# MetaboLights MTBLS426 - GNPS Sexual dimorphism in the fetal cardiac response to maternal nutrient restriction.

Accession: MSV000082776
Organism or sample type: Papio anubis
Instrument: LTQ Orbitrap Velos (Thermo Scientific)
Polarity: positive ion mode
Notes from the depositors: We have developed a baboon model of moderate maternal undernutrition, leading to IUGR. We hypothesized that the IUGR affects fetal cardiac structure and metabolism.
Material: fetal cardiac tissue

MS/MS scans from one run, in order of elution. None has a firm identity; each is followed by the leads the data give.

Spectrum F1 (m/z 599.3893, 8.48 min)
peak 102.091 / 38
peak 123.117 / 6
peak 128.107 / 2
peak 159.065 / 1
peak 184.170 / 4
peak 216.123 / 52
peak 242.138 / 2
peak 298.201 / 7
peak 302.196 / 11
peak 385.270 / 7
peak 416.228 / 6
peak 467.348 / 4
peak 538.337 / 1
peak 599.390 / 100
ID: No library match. Candidate ion formulas, none certain: C31H55N2O9+ (score 0.46, explains 100%). Low-mass fragments fit 123.117 C9H15+.

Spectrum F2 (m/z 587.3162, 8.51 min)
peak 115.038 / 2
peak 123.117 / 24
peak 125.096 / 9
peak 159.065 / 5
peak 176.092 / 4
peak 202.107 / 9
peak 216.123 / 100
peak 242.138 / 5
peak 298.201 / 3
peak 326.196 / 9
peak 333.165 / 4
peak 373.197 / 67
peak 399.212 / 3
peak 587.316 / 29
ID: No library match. Candidate ion formulas, none certain: C28H47N2O11+ (score 0.34, explains 100%). Low-mass fragments fit 125.096 C8H13O+, 123.117 C9H15+.

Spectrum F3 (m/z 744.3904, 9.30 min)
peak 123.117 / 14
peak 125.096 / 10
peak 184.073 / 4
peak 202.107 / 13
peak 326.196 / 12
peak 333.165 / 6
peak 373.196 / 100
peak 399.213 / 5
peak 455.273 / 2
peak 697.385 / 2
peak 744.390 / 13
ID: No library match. Candidate ion formulas, none certain: C33H63NO15P+ (score 0.17, explains 100%). Low-mass fragments fit 125.096 C8H13O+, 123.117 C9H15+.

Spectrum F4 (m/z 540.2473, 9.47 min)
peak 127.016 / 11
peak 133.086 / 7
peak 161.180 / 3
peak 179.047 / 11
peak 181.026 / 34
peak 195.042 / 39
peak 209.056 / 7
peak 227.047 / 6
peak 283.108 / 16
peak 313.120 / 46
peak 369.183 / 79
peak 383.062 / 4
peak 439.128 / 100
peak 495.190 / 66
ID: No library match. No formula scored well. Neutral losses: C2H7N to 495.190. Low-mass fragments fit 133.086 C6H13O3+.

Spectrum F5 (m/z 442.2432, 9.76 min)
peak 123.154 / 4
peak 216.077 / 91 C11H10N3O2+
peak 228.089 / 100 C11H10N5O+
peak 255.280 / 3
peak 267.143 / 5
peak 298.266 / 10
peak 312.697 / 7
peak 357.192 / 8 C19H25N4O3+
peak 370.861 / 13
peak 383.349 / 3
peak 396.353 / 3
peak 410.430 / 3
peak 425.296 / 9
peak 433.703 / 18
ID: Best ion formula, uncertain: C23H32N5O4+.

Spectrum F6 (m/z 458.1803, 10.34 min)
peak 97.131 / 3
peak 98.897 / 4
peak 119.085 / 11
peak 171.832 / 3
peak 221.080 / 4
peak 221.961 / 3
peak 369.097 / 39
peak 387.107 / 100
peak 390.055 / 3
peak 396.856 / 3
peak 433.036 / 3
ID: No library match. Candidate ion formulas, none certain: C24H28NO8+ (score 0.83, explains 64%). Under C24H28NO8+: peaks explained: 387.107 C20H19O8+, 369.097 C20H17O7+, 221.080 C12H13O4+, 119.085 C9H11+.

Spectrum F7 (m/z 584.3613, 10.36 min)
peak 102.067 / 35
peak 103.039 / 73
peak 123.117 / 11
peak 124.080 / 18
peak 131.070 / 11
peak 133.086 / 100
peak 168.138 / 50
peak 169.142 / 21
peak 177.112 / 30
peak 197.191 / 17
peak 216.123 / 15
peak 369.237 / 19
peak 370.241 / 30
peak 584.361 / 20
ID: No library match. No formula scored well. Low-mass fragments fit 133.086 C6H13O3+, 131.070 C6H11O3+, 123.117 C9H15+, 103.039 C4H7O3+. Often a marker: 133.086 (polyethylene glycol unit); isomers are possible.

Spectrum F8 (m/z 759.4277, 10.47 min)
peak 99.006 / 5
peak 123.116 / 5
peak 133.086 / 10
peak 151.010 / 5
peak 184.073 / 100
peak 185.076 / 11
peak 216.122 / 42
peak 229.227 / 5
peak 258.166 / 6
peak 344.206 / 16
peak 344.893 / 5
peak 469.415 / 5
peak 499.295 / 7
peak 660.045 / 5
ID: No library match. No formula scored well. Low-mass fragments fit 133.086 C6H13O3+, 123.116 C9H15+.

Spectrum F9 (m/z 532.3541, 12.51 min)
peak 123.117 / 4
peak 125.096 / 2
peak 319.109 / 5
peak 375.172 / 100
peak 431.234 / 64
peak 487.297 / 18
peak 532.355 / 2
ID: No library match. Candidate ion formulas, none certain: C31H51NO4P+ (score 0.41, explains 100%). Neutral losses: C2H7N to 487.297.

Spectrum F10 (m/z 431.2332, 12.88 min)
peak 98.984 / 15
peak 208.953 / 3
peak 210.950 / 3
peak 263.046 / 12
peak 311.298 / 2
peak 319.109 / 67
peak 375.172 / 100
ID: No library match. Candidate ion formulas, none certain: C25H36O4P+ (score 0.32, explains 76%). Neutral losses: C4H8 to 375.172.

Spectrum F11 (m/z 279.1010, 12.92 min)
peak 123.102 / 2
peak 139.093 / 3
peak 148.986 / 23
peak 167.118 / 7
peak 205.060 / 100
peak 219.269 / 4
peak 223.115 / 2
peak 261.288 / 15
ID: Ion formula C18H15O3+; adduct and structure open. A better scan would help confirm this. Much of the strong signal is not assigned to this ion.

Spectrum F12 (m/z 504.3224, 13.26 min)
peak 319.110 / 7 C17H20O4P+
peak 375.172 / 100 C21H28O4P+
peak 431.234 / 64 C25H36O4P+
peak 487.297 / 19 C29H44O4P+
ID: Best ion formula, uncertain: C29H47NO4P+.
Ranked candidates for C29H43O4P [M+NH4]+: 0.29 CC(C)(C)c1cc2c(c(C(C)(C)C)c1)OP(=O)(O)Oc1c(cc(C(C)(C)C)cc1C(C)(C)C)C2; 0.71 other

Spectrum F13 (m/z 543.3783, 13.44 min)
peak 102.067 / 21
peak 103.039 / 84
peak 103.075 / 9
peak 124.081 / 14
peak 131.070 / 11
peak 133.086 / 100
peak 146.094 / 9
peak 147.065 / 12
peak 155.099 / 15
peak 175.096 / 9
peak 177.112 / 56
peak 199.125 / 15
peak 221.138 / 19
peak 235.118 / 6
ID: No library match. Candidate ion formulas, none certain: C30H56O6P+ (score 0.31, explains 90%). Low-mass fragments fit 133.086 C6H13O3+, 131.070 C6H11O3+, 103.075 C5H11O2+, 103.039 C4H7O3+. Often a marker: 133.086 (polyethylene glycol unit); isomers are possible.

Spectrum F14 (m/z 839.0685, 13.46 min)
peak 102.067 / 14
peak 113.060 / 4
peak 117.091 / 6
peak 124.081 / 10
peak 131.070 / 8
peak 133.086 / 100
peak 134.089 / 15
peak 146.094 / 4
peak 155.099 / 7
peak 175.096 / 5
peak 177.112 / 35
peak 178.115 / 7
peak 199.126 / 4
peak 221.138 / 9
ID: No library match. No formula scored well. Low-mass fragments fit 133.086 C6H13O3+, 131.070 C6H11O3+, 117.091 C6H13O2+. Often a marker: 133.086 (polyethylene glycol unit); isomers are possible.

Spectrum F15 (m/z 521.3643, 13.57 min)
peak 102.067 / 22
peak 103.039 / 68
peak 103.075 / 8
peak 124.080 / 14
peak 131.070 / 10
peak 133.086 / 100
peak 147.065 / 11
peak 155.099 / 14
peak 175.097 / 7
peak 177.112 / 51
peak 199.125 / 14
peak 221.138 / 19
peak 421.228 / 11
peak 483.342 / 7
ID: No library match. No formula scored well. Low-mass fragments fit 133.086 C6H13O3+, 131.070 C6H11O3+, 103.075 C5H11O2+, 103.039 C4H7O3+. Often a marker: 133.086 (polyethylene glycol unit); isomers are possible.
